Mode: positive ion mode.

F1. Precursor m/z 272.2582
85.1017 2 (C6H13+ (C10H21NO2 lost)); 104.0709 22 (C4H10NO2+ (C12H24 lost)); 105.0744 1; 272.2581 100 (C16H34NO2+ (precursor))
ID: Likely 2-(Dodecyldimethylammonio)acetate, CCCCCCCCCCCC[N+](C)(C)CC(=O)[O-] or a close isomer (C16H33NO2, [M+H]+). Elutes at 4.6 min.
Candidates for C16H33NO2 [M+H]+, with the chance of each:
  2-(Dodecyldimethylammonio)acetate, CCCCCCCCCCCC[N+](C)(C)CC(=O)[O-] 79%
  not listed 21%

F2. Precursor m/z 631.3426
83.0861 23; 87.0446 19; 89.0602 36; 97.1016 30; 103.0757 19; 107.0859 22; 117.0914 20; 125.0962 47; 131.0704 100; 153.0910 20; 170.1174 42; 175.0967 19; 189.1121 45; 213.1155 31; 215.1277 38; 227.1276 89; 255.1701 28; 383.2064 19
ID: Small ions: 131.0704 C6H11O3+, 125.0962 C8H13O+, 117.0914 C6H13O2+, 107.0859 C8H11+, 103.0757 C5H11O2+, 97.1016 C7H13+, 89.0602 C4H9O2+, 87.0446 C4H7O2+, 83.0861 C6H11+. Candidate ion formulas, none certain: C30H51N2O12+ 0.21. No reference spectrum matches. Elutes at 4.6 min.

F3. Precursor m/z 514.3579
89.0602 12 (C4H9O2+); 131.1067 13 (C7H15O2+); 133.0860 8; 171.1379 100 (C10H19O2+); 172.1413 12; 514.3610 4 (C24H52NO10+ (precursor))
ID: [M+NH4]+ of C24H48O10; best candidate, uncertain: CCCCCCCC(=O)OCCOCCOCCOCCOCCOCCOCCOCCO. A better scan would help confirm this. Elutes at 4.6 min.
Candidates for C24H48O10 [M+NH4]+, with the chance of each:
  CCCCCCCC(=O)OCCOCCOCCOCCOCCOCCOCCOCCO 62%
  not listed 38%

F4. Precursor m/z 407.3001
81.0704 28 (C6H9+); 93.0703 9 (C7H9+); 95.0860 10 (C7H11+); 97.0652 14 (C6H9O+); 99.0808 46 (C6H11O+); 101.0600 10 (C5H9O2+); 101.0965 9 (C6H13O+); 107.0858 8 (C8H11+); 111.0443 11 (C6H7O2+); 115.0756 56 (C6H11O2+); 117.0912 21 (C6H13O2+); 121.0398 80; 139.0501 11; 157.1222 100 (C9H17O2+); 158.1256 12; 171.1379 23 (C10H19O2+); 389.2436 53; 390.2455 17
ID: Tentative composition C21H43O7+. Another ion of the same compound would help confirm this. Elutes at 4.6 min.

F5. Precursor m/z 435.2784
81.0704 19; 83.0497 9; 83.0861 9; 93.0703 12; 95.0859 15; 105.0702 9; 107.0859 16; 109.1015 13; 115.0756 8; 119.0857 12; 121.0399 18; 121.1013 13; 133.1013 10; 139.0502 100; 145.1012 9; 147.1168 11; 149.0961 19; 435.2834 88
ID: Candidate ion formulas, none certain: C23H39N4O2S+ 0.56. The first would be C23H38N4O2S as [M+H]+. Under C23H39N4O2S+: fragment formulas: 149.0961 C10H13O+, 147.1168 C11H15+, 145.1012 C11H13+, 139.0502 C6H7N2O2+, 121.1013 C9H13+, 121.0399 C6H5N2O+, 119.0857 C9H11+, 115.0756 C6H11O2+, 109.1015 C8H13+, 107.0859 C8H11+, 105.0702 C8H9+, 95.0859 C7H11+, 93.0703 C7H9+, 83.0861 C6H11+, 83.0497 C5H7O+, 81.0704 C6H9+. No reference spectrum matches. Elutes at 4.6 min.

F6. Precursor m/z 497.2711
81.0704 4 (C6H9+); 89.0602 7 (C4H9O2+); 93.0704 4 (C7H9+); 95.0860 4 (C7H11+); 99.0445 4 (C5H7O2+); 107.0859 4 (C8H11+); 109.0650 2 (C7H9O+); 109.1015 3 (C8H13+); 115.0770 2; 119.0871 3; 121.1012 2 (C9H13+); 125.0962 4 (C8H13O+); 131.1068 4 (C7H15O2+); 133.0859 5; 133.1029 2; 145.1012 2 (C11H13+); 171.1379 26 (C10H19O2+); 497.2722 100 (C24H42NaO9+ (precursor))
ID: C24H42NaO9+; most likely C24H42O9 as [M+Na]+. No structure assigned. Another ion of the same compound would help confirm this. Elutes at 4.6 min.

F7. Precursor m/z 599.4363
97.0652 4; 99.0808 8 (C6H11O+); 101.0964 5 (C6H13O+); 115.0756 20 (C6H11O2+); 117.0912 100 (C6H13O2+); 118.0945 7; 157.1220 4; 175.1328 32 (C9H19O3+); 176.1363 4; 233.1745 8 (C12H25O4+); 447.3466 3
ID: [M+H]+ of C30H62O11; best candidate, uncertain: PPG (10), CC(O)COC(C)COC(C)COC(C)COC(C)COC(C)COC(C)COC(C)COC(C)COC(C)CO. Elutes at 4.5 min.
Candidates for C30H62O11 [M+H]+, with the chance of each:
  PPG (10), CC(O)COC(C)COC(C)COC(C)COC(C)COC(C)COC(C)COC(C)COC(C)COC(C)CO 51%
  CC(O)COC(C)COC(C)COC(C)COC(C)COCC(C)OCC(C)OCC(C)OCC(C)OCC(C)O 9%
  not listed 40%

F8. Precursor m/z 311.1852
81.0704 6 (C6H9+); 93.0703 5 (C7H9+); 95.0860 6 (C7H11+); 107.0859 5 (C8H11+); 109.1015 5 (C8H13+); 111.0443 7 (C6H7O2+); 153.0546 9 (C8H9O3+ (C9H18O2 lost)); 181.0493 4 (C9H9O4+ (C8H18O lost)); 191.1066 5 (C12H15O2+ (C5H12O3 lost)); 209.1171 100 (C12H17O3+ (C5H10O2 lost)); 210.1205 15; 237.1120 81 (C13H17O4+ (C4H10O lost)); 238.1153 15; 255.1224 16 (C13H19O5+ (C4H8 lost)); 275.2004 5; 293.1742 7 (C17H25O4+ (H2O lost)); 293.2106 7; 311.1844 7 (C17H27O5+ (precursor))
ID: C17H27O5+; most likely C17H26O5 as [M+H]+. No structure assigned. Elutes at 4.6 min.

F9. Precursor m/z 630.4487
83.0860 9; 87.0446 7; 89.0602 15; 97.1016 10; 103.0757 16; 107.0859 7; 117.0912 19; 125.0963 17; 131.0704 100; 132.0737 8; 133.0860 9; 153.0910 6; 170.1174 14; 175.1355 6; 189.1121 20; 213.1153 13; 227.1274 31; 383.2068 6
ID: Candidate ion formulas, none certain: C34H65NO7P+ 0.57. The first would be C34H64NO7P as [M+H]+. Under C34H65NO7P+: fragment formulas: 227.1274 C12H19O4+, 189.1121 C9H17O4+, 170.1174 C9H16NO2+, 153.0910 C9H13O2+, 131.0704 C6H11O3+, 125.0963 C8H13O+, 117.0912 C6H13O2+, 107.0859 C8H11+, 103.0757 C5H11O2+, 97.1016 C7H13+, 87.0446 C4H7O2+, 83.0860 C6H11+. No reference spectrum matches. Elutes at 4.6 min.

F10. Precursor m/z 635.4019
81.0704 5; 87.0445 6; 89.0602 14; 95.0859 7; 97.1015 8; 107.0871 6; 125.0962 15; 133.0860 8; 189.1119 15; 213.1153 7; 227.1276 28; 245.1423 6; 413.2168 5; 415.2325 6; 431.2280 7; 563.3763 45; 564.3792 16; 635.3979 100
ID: Small ions: 125.0962 C8H13O+, 97.1015 C7H13+, 95.0859 C7H11+, 89.0602 C4H9O2+, 87.0445 C4H7O2+, 81.0704 C6H9+. Formula: undetermined. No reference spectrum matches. Elutes at 4.6 min.

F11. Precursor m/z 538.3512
81.0705 6 (C6H9+); 86.0969 10 (C5H12N+); 87.0446 12 (C4H7O2+); 89.0602 6 (C4H9O2+); 93.0704 5 (C7H9+); 95.0860 5 (C7H11+); 97.1016 4 (C7H13+); 104.1073 17 (C5H14NO+); 107.0858 7 (C8H11+); 109.1014 5 (C8H13+); 125.0000 4 (C2H6O4P+); 125.0962 9 (C8H13O+); 184.0733 100 (C5H15NO4P+); 185.0770 5; 189.1120 4; 227.1271 6; 520.3400 8 (C26H51NO7P+ (H2O lost)); 521.3466 5
ID: A weak lead: LPC 18:1;O, C26H52NO8P, [M+H]+. Elutes at 4.5 min.

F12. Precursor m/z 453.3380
81.0705 34 (C6H9+); 93.0704 28 (C7H9+); 95.0860 27 (C7H11+); 105.0703 23 (C8H9+); 107.0859 34 (C8H11+); 109.1015 40 (C8H13+); 119.0857 28 (C9H11+); 121.1013 22 (C9H13+); 125.0963 22 (C8H13O+); 133.1012 24; 135.1169 14 (C10H15+); 145.1012 22 (C11H13+); 147.1168 36 (C11H15+); 149.0961 26 (C10H13O+); 157.1014 14 (C12H13+); 157.1245 16; 159.1168 16 (C12H15+); 171.1379 100 (C10H19O2+)
ID: Tentative composition C30H45O3+. A better scan would help confirm this. Elutes at 4.6 min.

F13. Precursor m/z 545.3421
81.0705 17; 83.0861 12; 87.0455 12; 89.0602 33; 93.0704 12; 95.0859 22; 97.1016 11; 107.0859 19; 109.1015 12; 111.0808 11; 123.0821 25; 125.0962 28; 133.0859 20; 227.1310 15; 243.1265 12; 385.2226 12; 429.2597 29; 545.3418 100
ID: Small ions: 125.0962 C8H13O+, 111.0808 C7H11O+, 109.1015 C8H13+, 107.0859 C8H11+, 97.1016 C7H13+, 95.0859 C7H11+, 93.0704 C7H9+, 89.0602 C4H9O2+, 83.0861 C6H11+, 81.0705 C6H9+. Candidate ion formulas, none certain: C27H49N2O9+ 0.14. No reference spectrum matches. Elutes at 4.6 min.

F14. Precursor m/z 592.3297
83.0861 21 (C6H11+); 97.1016 21 (C7H13+); 111.0807 13 (C7H11O+); 125.0962 35 (C8H13O+); 175.0965 22 (C8H15O4+); 189.1120 38 (C9H17O4+); 199.0963 13 (C10H15O4+); 213.1120 45 (C11H17O4+); 227.1276 100 (C12H19O4+); 228.1310 15; 245.1379 13 (C12H21O5+); 369.1902 16 (C19H29O7+); 383.2061 17 (C20H31O7+); 387.2007 32 (C19H31O8+); 401.2166 22 (C20H33O8+ (C8H17NO4 lost)); 415.2324 13 (C21H35O8+ (C7H15NO4 lost)); 539.2844 18 (C28H43O10+ (2 H2O + NH3 lost)); 557.2949 16 (C28H45O11+ (H2O + NH3 lost))
ID: Tentative composition C28H50NO12+. Elutes at 4.6 min.

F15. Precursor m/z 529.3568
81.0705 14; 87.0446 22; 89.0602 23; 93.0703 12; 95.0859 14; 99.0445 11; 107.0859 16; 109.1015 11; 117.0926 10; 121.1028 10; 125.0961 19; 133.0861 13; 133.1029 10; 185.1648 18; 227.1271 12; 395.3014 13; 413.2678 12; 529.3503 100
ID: Small ions: 125.0961 C8H13O+, 109.1015 C8H13+, 107.0859 C8H11+, 99.0445 C5H7O2+, 95.0859 C7H11+, 93.0703 C7H9+, 89.0602 C4H9O2+, 87.0446 C4H7O2+, 81.0705 C6H9+. Formula: undetermined. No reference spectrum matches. Elutes at 4.6 min.

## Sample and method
Listed for the study as a whole: Homo sapiens, environmental samples
Instrument: Orbitrap (Q-Exactive)
Study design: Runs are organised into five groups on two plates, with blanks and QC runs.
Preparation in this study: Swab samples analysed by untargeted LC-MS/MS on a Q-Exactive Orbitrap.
Material: swab
Repository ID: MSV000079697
